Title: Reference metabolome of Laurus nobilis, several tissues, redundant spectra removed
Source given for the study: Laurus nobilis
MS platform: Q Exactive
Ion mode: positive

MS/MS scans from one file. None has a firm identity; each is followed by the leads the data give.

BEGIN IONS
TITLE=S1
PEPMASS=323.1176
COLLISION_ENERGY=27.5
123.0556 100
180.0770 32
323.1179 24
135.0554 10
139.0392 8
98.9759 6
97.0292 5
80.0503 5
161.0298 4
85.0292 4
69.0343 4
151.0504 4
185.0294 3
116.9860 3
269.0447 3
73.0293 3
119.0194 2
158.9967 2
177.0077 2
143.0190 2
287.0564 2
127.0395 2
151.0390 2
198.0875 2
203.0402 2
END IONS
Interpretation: Candidate ion formulas, none certain: C14H19N4O3S+, score 0.58. If right, neutral C14H18N4O3S, [M+H]+. If C14H19N4O3S+: fragments: 180.0770 C8H10N3O2+, 139.0392 C7H7O3+, 135.0554 C7H7N2O+, 123.0556 C6H7N2O+, 97.0292 C5H5O2+, 85.0292 C4H5O2+, 80.0503 C5H6N+.

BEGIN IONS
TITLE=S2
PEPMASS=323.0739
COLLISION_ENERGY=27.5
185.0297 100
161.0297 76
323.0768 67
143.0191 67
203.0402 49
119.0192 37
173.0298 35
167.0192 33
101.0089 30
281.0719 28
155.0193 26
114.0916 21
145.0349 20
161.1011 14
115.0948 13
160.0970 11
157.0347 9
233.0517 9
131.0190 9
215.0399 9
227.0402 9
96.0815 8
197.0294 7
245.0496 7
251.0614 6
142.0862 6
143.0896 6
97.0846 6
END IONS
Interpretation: Low-mass fragments fit 160.0970 C7H14NO3+, 142.0862 C7H12NO2+, 114.0916 C6H12NO+, 96.0815 C6H10N+.

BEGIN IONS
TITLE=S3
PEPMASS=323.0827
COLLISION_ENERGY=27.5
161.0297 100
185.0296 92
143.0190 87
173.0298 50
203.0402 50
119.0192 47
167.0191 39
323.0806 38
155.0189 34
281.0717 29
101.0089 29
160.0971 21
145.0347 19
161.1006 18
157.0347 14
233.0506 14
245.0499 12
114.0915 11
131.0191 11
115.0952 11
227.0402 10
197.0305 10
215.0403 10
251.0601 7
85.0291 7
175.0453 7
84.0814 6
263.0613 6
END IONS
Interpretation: Mass differences fit C2H2O to 281.0717, C6H10O5 to 161.0297, C6H12O6 to 143.0190. Low-mass fragments fit 114.0915 C6H12NO+, 85.0291 C4H5O2+, 84.0814 C5H10N+.
